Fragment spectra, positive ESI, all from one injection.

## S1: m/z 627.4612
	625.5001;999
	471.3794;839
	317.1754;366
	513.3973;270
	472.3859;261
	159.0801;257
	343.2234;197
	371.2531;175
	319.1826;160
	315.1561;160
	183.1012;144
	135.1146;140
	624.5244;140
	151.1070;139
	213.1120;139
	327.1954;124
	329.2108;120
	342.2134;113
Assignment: Low-mass fragments fit 151.1070 C5H15N2O3+. No confident formula. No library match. Retention 11.8 min.

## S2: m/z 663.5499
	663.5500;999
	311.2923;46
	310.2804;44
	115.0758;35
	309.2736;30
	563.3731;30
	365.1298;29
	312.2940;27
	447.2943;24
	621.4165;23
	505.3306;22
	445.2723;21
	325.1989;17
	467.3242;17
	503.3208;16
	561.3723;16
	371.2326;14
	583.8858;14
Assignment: Ion formula probably C41H75O6+. A better scan would help confirm this. Retention 11.9 min.

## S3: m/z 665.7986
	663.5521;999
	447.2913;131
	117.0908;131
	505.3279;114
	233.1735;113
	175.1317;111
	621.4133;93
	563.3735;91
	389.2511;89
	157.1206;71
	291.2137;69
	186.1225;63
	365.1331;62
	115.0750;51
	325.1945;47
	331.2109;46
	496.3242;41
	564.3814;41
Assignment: Low-mass fragments fit 117.0908 C6H13O2+, 115.0750 C6H11O2+. No confident formula. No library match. Retention 12.0 min.

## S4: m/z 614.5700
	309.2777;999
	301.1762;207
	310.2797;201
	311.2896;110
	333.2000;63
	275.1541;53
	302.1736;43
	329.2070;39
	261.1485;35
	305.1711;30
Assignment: C37H76NO5+; most likely C37H72O5 as [M+NH4]+. No structure assigned. Retention 12.0 min.
Peak formulas, by exact mass: 309.2777: C20H37O2+

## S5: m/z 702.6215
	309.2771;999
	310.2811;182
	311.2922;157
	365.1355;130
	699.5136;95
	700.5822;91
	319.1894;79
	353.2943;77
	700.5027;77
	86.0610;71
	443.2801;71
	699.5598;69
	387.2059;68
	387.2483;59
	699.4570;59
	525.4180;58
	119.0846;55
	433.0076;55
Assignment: Low-mass fragments fit 119.0846 C9H11+. Tentative formulas, best first: C41H84NO7+ (score 0.39, explains 39%). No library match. Retention 12.0 min.

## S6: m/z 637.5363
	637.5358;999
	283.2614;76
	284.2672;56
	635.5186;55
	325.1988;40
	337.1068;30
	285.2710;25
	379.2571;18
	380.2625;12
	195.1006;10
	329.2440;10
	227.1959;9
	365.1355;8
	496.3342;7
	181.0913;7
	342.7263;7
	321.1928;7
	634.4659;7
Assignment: Ion formula probably C39H73O6+. A better scan would help confirm this. Retention 12.1 min.

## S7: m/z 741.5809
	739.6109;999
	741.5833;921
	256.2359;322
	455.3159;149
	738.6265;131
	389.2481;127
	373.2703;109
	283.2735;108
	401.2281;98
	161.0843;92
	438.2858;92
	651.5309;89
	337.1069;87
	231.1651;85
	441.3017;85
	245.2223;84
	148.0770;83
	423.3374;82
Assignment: No confident formula. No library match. Retention 12.1 min.

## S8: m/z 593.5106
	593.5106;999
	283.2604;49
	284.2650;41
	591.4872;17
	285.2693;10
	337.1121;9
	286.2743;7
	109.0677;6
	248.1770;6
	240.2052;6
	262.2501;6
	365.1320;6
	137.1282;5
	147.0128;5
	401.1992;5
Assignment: Ion formula probably C35H70NaO5+. Another ion of the same compound would help confirm this. Retention 12.1 min.

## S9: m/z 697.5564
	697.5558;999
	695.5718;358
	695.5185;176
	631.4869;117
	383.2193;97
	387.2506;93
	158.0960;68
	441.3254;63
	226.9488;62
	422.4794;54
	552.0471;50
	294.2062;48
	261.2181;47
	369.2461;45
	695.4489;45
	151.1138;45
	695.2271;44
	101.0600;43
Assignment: Low-mass fragments fit 158.0960 C11H12N+, 101.0600 C5H9O2+. No confident formula. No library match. Retention 12.1 min.

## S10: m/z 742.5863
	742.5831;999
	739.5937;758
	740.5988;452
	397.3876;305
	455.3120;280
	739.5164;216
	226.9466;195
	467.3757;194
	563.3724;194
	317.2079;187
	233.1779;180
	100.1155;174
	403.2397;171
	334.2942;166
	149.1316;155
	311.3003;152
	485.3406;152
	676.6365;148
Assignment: Low-mass fragments fit 149.1316 C11H17+. No confident formula. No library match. Retention 12.2 min.

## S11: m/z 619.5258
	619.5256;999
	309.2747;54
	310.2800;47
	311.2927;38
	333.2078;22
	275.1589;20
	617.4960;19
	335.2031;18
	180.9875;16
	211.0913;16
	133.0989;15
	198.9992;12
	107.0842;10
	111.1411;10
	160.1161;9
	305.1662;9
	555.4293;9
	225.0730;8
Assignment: Ion formula probably C37H72NaO5+. Another ion of the same compound would help confirm this. Retention 12.2 min.

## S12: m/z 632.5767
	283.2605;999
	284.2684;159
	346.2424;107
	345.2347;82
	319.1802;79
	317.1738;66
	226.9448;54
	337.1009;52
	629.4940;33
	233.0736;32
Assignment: The ion is C37H78NO6+. A better scan would help confirm this. Retention 12.3 min.

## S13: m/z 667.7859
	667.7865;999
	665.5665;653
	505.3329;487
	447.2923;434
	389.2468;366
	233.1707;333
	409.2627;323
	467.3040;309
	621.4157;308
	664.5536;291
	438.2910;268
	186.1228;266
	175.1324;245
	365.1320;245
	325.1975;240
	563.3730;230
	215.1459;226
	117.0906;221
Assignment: Low-mass fragments fit 117.0906 C6H13O2+. No confident formula. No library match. Retention 12.3 min.

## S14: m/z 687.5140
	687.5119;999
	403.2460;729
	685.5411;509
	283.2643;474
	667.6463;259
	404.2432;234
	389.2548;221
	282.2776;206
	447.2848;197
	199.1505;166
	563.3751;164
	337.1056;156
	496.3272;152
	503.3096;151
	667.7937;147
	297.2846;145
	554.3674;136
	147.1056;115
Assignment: No confident formula. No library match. Retention 12.3 min.

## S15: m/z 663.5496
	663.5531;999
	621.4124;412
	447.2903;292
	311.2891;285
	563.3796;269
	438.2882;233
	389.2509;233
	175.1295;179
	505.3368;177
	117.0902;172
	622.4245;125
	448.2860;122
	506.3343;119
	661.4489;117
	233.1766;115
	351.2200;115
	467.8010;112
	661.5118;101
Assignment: Ion formula probably C41H75O6+. A better scan would help confirm this. Much of the strong signal is not assigned to this ion. Retention 12.4 min.

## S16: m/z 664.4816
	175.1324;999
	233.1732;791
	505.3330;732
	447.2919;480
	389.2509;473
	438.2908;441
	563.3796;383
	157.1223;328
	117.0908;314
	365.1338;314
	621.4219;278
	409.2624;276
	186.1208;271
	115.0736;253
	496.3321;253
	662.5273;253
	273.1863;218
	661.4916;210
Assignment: Low-mass fragments fit 157.1223 C9H17O2+, 117.0908 C6H13O2+. No confident formula. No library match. Retention 12.4 min.

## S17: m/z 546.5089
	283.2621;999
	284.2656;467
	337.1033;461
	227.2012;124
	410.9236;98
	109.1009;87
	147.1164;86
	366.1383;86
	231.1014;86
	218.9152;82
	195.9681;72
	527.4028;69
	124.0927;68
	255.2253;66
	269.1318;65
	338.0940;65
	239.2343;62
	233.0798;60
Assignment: Low-mass fragments fit 147.1164 C11H15+, 109.1009 C8H13+. No confident formula. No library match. Retention 12.4 min.

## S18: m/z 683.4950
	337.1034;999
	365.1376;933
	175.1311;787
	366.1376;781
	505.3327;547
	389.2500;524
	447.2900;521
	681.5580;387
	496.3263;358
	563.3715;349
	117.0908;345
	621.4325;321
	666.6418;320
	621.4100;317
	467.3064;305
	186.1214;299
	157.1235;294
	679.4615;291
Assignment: Low-mass fragments fit 117.0908 C6H13O2+. No confident formula. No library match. Retention 12.4 min.

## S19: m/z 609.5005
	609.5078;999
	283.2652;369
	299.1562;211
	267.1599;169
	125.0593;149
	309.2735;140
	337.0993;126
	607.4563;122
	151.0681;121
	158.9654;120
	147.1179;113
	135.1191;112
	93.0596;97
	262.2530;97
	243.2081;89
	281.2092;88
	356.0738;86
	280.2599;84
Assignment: Low-mass fragments fit 125.0593 C7H9O2+. No confident formula. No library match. Retention 12.4 min.

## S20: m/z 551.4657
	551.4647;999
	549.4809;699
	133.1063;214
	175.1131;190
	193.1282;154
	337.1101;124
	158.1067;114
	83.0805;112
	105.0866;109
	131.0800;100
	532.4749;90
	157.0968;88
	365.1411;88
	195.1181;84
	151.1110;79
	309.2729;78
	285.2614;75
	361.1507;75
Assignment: Ion formula probably C32H64NaO5+. Another ion of the same compound would help confirm this. Retention 12.5 min.

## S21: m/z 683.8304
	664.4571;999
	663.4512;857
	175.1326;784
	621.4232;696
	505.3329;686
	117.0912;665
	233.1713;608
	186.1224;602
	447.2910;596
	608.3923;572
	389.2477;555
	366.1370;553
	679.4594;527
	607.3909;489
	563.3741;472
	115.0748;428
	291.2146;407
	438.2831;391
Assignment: Low-mass fragments fit 117.0912 C6H13O2+. No confident formula. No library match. Retention 12.6 min.

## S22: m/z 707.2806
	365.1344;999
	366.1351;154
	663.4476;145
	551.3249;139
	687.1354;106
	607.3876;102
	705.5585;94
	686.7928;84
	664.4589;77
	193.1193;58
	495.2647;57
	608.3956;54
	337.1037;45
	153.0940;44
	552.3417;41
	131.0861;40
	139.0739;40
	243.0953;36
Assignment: Ion formula probably C40H44NaO10+. Retention 12.6 min.
Peak formulas, by exact mass: 131.0861: C10H11+; 193.1193: C10H18NaO2+; 337.1037: C18H18NaO5+; 365.1344: C20H22NaO5+

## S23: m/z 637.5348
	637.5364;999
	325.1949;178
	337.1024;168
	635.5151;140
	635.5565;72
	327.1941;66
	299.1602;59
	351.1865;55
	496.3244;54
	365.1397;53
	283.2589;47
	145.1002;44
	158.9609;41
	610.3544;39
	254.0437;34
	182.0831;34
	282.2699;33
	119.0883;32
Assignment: Ion formula probably C39H73O6+. A better scan would help confirm this. Retention 12.6 min.

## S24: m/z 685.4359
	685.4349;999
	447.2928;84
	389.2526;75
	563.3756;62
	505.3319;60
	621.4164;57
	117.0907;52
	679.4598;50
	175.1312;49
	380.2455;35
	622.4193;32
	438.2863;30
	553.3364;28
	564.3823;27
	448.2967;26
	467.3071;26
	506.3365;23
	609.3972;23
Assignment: Low-mass fragments fit 117.0907 C6H13O2+. No confident formula. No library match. Retention 12.6 min.

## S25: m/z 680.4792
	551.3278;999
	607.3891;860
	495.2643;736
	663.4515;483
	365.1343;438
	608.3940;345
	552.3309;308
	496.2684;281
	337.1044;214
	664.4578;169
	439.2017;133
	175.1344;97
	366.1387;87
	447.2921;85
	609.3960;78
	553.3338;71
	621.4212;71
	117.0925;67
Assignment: [M+NH4]+ of C42H63O4P, probably Tris(2,4-di-tert-butylphenyl)phosphate, CC(C)(C)c1ccc(OP(=O)(Oc2ccc(C(C)(C)C)cc2C(C)(C)C)Oc2ccc(C(C)(C)C)cc2C(C)(C)C)c(C(C)(C)C)c1. Likely class: Organic phosphoric acids and derivatives. Retention 12.6 min.
Ranked candidates for C42H63O4P [M+NH4]+: Tris(2,4-di-tert-butylphenyl)phosphate, CC(C)(C)c1ccc(OP(=O)(Oc2ccc(C(C)(C)C)cc2C(C)(C)C)Oc2ccc(C(C)(C)C)cc2C(C)(C)C)c(C(C)(C)C)c1 0.73; something else 0.27
Peak formulas, by exact mass: 439.2017: C26H32O4P+; 495.2643: C30H40O4P+ (loss of C12H27N); 551.3278: C34H48O4P+ (loss of C8H19N); 607.3891: C38H56O4P+ (loss of C4H11N); 663.4515: C42H64O4P+ (loss of NH3)

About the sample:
Organism or sample type: Homo sapiens
Acquired on: maXis
Study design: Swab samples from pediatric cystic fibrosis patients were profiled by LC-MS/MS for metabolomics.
Method: maXis LC-MS/MS
Clinical group: pediatric cystic fibrosis
Study: Pediatric CF samples
MassIVE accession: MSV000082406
